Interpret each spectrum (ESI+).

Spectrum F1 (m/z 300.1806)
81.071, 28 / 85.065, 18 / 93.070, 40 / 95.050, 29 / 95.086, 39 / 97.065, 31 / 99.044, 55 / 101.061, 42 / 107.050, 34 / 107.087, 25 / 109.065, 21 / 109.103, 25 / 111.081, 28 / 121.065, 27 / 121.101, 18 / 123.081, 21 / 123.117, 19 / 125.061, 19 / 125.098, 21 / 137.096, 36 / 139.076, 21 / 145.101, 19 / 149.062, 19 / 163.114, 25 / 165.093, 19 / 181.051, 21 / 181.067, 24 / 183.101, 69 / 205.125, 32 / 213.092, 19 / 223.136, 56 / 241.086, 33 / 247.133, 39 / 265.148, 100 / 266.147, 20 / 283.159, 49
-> Likely formula C15H22O5 ([M+NH4]+, ion C15H26NO5+). Confidence 0.95. RT = 3.1 min.
Fragment ions: m/z 247.133 C15H19O3+ (loss of 2 H2O + NH3); m/z 183.101 C10H15O3+ (loss of C5H11NO2); m/z 145.101 C11H13+ (loss of C4H13NO5); m/z 139.076 C8H11O2+ (loss of C7H15NO3); m/z 137.096 C9H13O+ (loss of C6H13NO4); m/z 123.117 C9H15+ (loss of C6H11NO5); m/z 123.081 C8H11O+ (loss of C7H15NO4); m/z 121.101 C9H13+ (loss of C6H13NO5); m/z 121.065 C8H9O+ (loss of C7H17NO4); m/z 111.081 C7H11O+ (loss of C8H15NO4); m/z 109.065 C7H9O+ (loss of C8H17NO4); m/z 107.050 C7H7O+ (loss of C8H19NO4); m/z 99.044 C5H7O2+; m/z 97.065 C6H9O+; m/z 95.086 C7H11+; m/z 95.050 C6H7O+; m/z 93.070 C7H9+; m/z 85.065 C5H9O+; m/z 81.071 C6H9+

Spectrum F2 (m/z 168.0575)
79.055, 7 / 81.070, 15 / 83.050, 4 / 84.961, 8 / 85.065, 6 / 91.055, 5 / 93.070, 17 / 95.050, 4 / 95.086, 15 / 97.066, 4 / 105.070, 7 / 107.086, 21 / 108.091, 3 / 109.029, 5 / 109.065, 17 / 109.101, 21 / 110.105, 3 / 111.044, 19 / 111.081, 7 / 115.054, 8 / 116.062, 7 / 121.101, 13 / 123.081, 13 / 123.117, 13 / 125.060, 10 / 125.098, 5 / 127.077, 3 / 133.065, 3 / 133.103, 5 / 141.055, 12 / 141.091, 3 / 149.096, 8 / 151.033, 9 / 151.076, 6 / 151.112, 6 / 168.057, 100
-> Composition C9H11ClN+; not identified further. Possibly formed in the source. RT = 2.8 min

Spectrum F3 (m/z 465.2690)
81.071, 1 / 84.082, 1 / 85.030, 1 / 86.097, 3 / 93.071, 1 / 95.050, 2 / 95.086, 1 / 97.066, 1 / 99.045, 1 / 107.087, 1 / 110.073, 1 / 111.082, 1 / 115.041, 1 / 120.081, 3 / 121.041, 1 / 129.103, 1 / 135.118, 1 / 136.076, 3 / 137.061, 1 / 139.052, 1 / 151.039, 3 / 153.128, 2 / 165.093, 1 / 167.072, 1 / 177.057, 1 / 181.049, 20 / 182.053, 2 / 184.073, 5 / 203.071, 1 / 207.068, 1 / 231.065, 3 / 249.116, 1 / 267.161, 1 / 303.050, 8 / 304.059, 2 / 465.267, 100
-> By mass alone: 120.081 C8H10N+, 95.050 C6H7O+, 86.097 C5H12N+. RT = 2.6 min

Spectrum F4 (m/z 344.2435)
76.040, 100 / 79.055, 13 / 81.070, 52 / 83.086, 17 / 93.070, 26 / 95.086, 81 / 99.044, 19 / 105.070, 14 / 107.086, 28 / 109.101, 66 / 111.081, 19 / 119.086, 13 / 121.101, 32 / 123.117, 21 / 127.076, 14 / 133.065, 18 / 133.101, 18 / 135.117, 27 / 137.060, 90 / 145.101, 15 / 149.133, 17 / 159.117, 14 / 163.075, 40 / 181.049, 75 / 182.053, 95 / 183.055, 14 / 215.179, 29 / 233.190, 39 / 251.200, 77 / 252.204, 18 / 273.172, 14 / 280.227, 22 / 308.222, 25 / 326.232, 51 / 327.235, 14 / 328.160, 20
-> Ion formula probably C18H34NO5+. Confidence 0.56. RT = 2.9 min.
Fragment ions: m/z 326.232 C18H32NO4+ (loss of H2O); m/z 308.222 C18H30NO3+ (loss of 2 H2O); m/z 280.227 C17H30NO2+ (loss of CH2O2 + H2O); m/z 251.200 C16H27O2+ (loss of C2H7NO3); m/z 233.190 C16H25O+ (loss of C2H9NO4); m/z 215.179 C16H23+ (loss of C2H11NO5); m/z 181.049 C9H9O4+ (loss of C9H25NO); m/z 163.075 C10H11O2+ (loss of C8H23NO3); m/z 159.117 C12H15+ (loss of C6H19NO5); m/z 149.133 C11H17+ (loss of C7H17NO5); m/z 145.101 C11H13+ (loss of C7H21NO5); m/z 137.060 C8H9O2+; m/z 135.117 C10H15+; m/z 133.101 C10H13+; m/z 133.065 C9H9O+; m/z 127.076 C7H11O2+; m/z 123.117 C9H15+; m/z 121.101 C9H13+; m/z 119.086 C9H11+; m/z 111.081 C7H11O+; m/z 109.101 C8H13+; m/z 107.086 C8H11+; m/z 105.070 C8H9+; m/z 99.044 C5H7O2+; m/z 95.086 C7H11+; m/z 93.070 C7H9+; m/z 83.086 C6H11+; m/z 81.070 C6H9+; m/z 79.055 C6H7+; m/z 76.040 C2H6NO2+
Structure candidates for C18H33NO5 [M+H]+, most likely first: O=C(O)CNC(=O)CCCCCCCCC(=O)CCCCCCO (in silico) 0.13; other 0.87

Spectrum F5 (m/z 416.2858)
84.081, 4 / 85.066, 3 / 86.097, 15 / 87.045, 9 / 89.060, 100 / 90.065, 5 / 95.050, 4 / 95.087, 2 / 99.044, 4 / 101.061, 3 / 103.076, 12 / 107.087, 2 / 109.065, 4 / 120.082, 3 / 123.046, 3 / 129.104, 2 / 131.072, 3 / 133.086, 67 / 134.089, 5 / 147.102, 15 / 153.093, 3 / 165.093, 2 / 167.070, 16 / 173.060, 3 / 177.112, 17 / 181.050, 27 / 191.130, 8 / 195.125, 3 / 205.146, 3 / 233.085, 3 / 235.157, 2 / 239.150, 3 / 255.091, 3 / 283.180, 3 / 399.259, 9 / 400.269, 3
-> Likely formula C18H38O9 ([M+NH4]+, ion C18H42NO9+). Likely class: Organooxygen compounds. Confidence 0.79. RT = 2.5 min.
Fragment ions: m/z 399.259 C18H39O9+ (loss of NH3); m/z 181.050 C9H9O4+; m/z 177.112 C8H17O4+; m/z 167.070 C9H11O3+; m/z 147.102 C7H15O3+; m/z 133.086 C6H13O3+; m/z 103.076 C5H11O2+; m/z 89.060 C4H9O2+; m/z 87.045 C4H7O2+

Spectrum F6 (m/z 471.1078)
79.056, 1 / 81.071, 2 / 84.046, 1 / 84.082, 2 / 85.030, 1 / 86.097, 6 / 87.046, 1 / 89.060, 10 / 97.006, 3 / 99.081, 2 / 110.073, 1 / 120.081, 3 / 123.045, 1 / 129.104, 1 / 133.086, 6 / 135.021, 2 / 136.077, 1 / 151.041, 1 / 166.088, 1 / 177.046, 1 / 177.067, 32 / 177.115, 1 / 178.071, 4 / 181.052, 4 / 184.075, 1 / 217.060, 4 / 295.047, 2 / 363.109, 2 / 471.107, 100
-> By mass alone: 120.081 C8H10N+, 99.081 C6H11O+, 89.060 C4H9O2+, 86.097 C5H12N+, 81.071 C6H9+. Possible markers: 89.060 (polyethylene glycol unit). RT = 2.5 min

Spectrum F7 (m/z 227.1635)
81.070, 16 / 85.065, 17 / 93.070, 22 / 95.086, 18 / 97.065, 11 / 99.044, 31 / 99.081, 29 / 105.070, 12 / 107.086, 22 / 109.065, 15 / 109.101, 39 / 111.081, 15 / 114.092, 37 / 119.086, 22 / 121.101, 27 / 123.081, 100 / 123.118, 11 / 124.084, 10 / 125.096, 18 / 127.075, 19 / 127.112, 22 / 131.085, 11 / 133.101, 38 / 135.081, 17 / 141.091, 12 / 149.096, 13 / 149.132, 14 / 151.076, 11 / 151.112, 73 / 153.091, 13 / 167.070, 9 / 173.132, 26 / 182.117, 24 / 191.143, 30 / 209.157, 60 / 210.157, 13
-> Likely formula C13H22O3 ([M+H]+, ion C13H23O3+). Confidence 0.88. RT = 2.4 min.
Fragment ions: m/z 191.143 C13H19O+ (loss of 2 H2O); m/z 173.132 C13H17+ (loss of 3 H2O); m/z 153.091 C9H13O2+ (loss of C4H10O); m/z 151.112 C10H15O+ (loss of C3H8O2); m/z 149.132 C11H17+ (loss of C2H6O3); m/z 149.096 C10H13O+ (loss of C3H10O2); m/z 141.091 C8H13O2+ (loss of C5H10O); m/z 133.101 C10H13+ (loss of C3H10O3); m/z 131.085 C10H11+ (loss of C3H12O3); m/z 127.112 C8H15O+ (loss of C5H8O2); m/z 127.075 C7H11O2+ (loss of C6H12O); m/z 125.096 C8H13O+ (loss of C5H10O2); m/z 123.081 C8H11O+ (loss of C5H12O2); m/z 121.101 C9H13+ (loss of C4H10O3); m/z 119.086 C9H11+ (loss of C4H12O3); m/z 111.081 C7H11O+ (loss of C6H12O2); m/z 109.101 C8H13+ (loss of C5H10O3); m/z 109.065 C7H9O+ (loss of C6H14O2); m/z 107.086 C8H11+ (loss of C5H12O3); m/z 105.070 C8H9+ (loss of C5H14O3); m/z 99.081 C6H11O+ (loss of C7H12O2); m/z 99.044 C5H7O2+ (loss of C8H16O); m/z 97.065 C6H9O+ (loss of C7H14O2); m/z 95.086 C7H11+ (loss of C6H12O3); m/z 93.070 C7H9+ (loss of C6H14O3); m/z 85.065 C5H9O+ (loss of C8H14O2); m/z 81.070 C6H9+ (loss of C7H14O3)
Structure candidates for C13H22O3 [M+H]+, most likely first: 6,6-dimethyl-2,5,10-undecanetrione, CC(=O)CCCC(C)(C)C(=O)CCC(C)=O 0.17; other 0.83

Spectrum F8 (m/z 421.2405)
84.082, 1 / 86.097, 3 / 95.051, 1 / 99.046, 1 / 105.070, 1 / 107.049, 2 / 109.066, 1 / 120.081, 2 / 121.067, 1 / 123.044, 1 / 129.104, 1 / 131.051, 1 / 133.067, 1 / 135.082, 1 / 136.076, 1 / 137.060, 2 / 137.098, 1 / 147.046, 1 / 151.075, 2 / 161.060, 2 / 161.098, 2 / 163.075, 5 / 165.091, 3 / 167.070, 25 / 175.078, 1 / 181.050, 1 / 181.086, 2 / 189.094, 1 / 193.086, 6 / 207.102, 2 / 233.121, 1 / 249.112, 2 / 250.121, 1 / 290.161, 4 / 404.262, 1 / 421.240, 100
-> By mass alone: 123.044 C7H7O2+, 120.081 C8H10N+, 107.049 C7H7O+, 86.097 C5H12N+. RT = 2.5 min

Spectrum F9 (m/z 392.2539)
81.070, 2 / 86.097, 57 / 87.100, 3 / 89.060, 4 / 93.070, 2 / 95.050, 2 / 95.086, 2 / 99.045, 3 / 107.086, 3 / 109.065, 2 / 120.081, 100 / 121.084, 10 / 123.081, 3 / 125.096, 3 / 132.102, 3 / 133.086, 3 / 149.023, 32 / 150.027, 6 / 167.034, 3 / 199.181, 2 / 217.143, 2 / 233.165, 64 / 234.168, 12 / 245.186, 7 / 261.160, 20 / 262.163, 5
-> [M+H]+ of C21H33N3O4; a weak lead is Phe-Leu-Leu, CC(C)CC(NC(=O)C(CC(C)C)NC(=O)C(N)Cc1ccccc1)C(=O)O or something close to it. Confidence 0.52. RT = 3.0 min.
Fragment ions: m/z 261.160 C15H21N2O2+ (loss of C6H13NO2); m/z 245.186 C12H25N2O3+ (loss of C9H9NO); m/z 233.165 C14H21N2O+ (loss of C7H13NO3); m/z 149.023 C8H5O3+; m/z 120.081 C8H10N+; m/z 86.097 C5H12N+
Structure candidates for C21H33N3O4 [M+H]+, most likely first: Phe-Leu-Leu, CC(C)CC(NC(=O)C(CC(C)C)NC(=O)C(N)Cc1ccccc1)C(=O)O 0.34; Phe-Leu-Ile, CCC(C)C(NC(=O)C(CC(C)C)NC(=O)C(N)Cc1ccccc1)C(=O)O 0.14; Phe-Ile-Leu, CCC(C)C(NC(=O)C(N)Cc1ccccc1)C(=O)NC(CC(C)C)C(=O)O 0.08; Phe-Ile-Ile, CCC(C)C(NC(=O)C(NC(=O)C(N)Cc1ccccc1)C(C)CC)C(=O)O 0.05; other 0.39

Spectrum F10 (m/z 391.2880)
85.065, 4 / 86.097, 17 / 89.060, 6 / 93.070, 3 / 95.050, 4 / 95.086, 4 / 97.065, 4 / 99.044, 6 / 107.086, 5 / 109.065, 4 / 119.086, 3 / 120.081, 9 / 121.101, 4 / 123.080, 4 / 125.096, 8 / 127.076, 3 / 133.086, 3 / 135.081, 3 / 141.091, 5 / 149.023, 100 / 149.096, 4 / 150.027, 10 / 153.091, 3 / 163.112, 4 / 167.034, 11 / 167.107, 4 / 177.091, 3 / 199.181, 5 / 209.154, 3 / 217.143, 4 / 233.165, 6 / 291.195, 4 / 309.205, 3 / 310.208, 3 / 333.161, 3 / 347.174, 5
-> By mass alone: 120.081 C8H10N+, 107.086 C8H11+, 99.044 C5H7O2+, 89.060 C4H9O2+, 86.097 C5H12N+. Possible markers: 86.097 (leucine or isoleucine immonium). RT = 2.9 min

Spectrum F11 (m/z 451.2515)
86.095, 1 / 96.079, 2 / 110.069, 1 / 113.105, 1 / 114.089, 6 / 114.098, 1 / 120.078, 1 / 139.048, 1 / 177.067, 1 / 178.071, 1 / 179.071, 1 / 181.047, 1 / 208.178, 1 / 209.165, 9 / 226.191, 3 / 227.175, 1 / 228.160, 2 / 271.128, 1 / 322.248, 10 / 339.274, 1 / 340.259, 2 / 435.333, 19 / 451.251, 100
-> Composition C19H40NaO10+; not identified further. This ion alone may not settle the call. RT = 2.4 min

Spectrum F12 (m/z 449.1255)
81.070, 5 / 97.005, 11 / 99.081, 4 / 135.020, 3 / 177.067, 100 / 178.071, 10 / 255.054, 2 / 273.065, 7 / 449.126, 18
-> [M+H]+ of C15H31O9P3; best candidate, uncertain: CCC1(COP(C)(=O)OCC2(CC)COP(C)(=O)OC2)COP(C)(=O)OC1. Likely class: Organic phosphonic acids and derivatives. Confidence 0.68. RT = 2.4 min.
Fragment ions: m/z 449.126 precursor; m/z 273.065 C8H19O6P2+ (loss of C7H13O3P); m/z 177.067 C7H14O3P+; m/z 97.005 CH6O3P+; m/z 81.070 C6H9+
Structure candidates for C15H31O9P3 [M+H]+, most likely first: CCC1(COP(C)(=O)OCC2(CC)COP(C)(=O)OC2)COP(C)(=O)OC1 0.68; other 0.32

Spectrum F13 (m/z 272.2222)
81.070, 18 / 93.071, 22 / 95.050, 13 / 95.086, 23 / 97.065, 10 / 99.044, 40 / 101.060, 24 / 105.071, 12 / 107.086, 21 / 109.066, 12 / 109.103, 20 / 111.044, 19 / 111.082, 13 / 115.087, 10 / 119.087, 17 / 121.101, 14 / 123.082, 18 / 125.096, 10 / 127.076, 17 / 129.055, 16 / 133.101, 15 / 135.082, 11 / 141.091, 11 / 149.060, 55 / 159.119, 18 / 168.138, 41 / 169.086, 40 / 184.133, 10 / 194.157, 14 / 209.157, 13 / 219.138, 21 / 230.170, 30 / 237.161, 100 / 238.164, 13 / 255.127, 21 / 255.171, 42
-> Ion formula probably C15H30NO3+. RT = 3.1 min

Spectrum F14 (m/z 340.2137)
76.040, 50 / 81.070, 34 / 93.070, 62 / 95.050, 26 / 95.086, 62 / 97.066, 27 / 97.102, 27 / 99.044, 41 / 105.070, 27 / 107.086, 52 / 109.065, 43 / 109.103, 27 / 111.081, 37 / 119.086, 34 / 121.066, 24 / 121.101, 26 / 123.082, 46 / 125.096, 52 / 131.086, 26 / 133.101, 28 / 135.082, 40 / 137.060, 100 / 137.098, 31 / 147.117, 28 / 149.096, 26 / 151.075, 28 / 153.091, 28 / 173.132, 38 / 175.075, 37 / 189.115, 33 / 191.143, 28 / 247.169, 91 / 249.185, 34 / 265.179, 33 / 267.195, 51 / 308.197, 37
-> Ion formula probably C18H30NO5+. Confidence 0.77. RT = 3.1 min.
Fragment ions: m/z 267.195 C16H27O3+ (loss of C2H3NO2); m/z 265.179 C16H25O3+ (loss of C2H5NO2); m/z 249.185 C16H25O2+ (loss of C2H5NO3); m/z 247.169 C16H23O2+ (loss of C2H7NO3); m/z 191.143 C13H19O+ (loss of C5H11NO4); m/z 189.115 C12H15NO+•; m/z 175.075 C11H11O2+ (loss of C7H19NO3); m/z 173.132 C13H17+ (loss of C5H13NO5); m/z 153.091 C9H13O2+ (loss of C9H17NO3); m/z 151.075 C9H11O2+ (loss of C9H19NO3); m/z 149.096 C10H13O+ (loss of C8H17NO4); m/z 147.117 C11H15+ (loss of C7H15NO5); m/z 137.060 C8H9O2+; m/z 133.101 C10H13+; m/z 131.086 C10H11+; m/z 125.096 C8H13O+; m/z 121.101 C9H13+; m/z 119.086 C9H11+; m/z 111.081 C7H11O+; m/z 109.065 C7H9O+; m/z 107.086 C8H11+; m/z 105.070 C8H9+; m/z 99.044 C5H7O2+; m/z 97.102 C7H13+; m/z 95.086 C7H11+; m/z 95.050 C6H7O+; m/z 93.070 C7H9+; m/z 81.070 C6H9+; m/z 76.040 C2H6NO2+

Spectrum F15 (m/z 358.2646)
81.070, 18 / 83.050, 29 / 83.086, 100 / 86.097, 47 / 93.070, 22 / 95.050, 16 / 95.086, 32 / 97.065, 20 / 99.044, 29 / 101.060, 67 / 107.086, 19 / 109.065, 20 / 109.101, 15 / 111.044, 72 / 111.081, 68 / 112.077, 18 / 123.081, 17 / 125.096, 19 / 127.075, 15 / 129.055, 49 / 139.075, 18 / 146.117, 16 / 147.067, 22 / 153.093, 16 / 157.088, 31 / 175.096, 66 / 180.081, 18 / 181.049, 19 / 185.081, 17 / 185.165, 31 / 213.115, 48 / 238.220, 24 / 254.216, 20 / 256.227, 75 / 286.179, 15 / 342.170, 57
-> By mass alone: 111.081 C7H11O+, 111.044 C6H7O2+, 109.101 C8H13+, 109.065 C7H9O+, 107.086 C8H11+, 101.060 C5H9O2+, 99.044 C5H7O2+, 97.065 C6H9O+, 95.086 C7H11+, 95.050 C6H7O+, 93.070 C7H9+, 86.097 C5H12N+, 83.086 C6H11+, 83.050 C5H7O+, 81.070 C6H9+. Possible markers: 86.097 (leucine or isoleucine immonium). RT = 3.1 min

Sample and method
Organism: Homo sapiens
Mass spectrometer: Q Exactive
Preparation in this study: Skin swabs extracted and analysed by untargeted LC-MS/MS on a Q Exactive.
Material: skin swab
Project: MS Person Group 2
Tags: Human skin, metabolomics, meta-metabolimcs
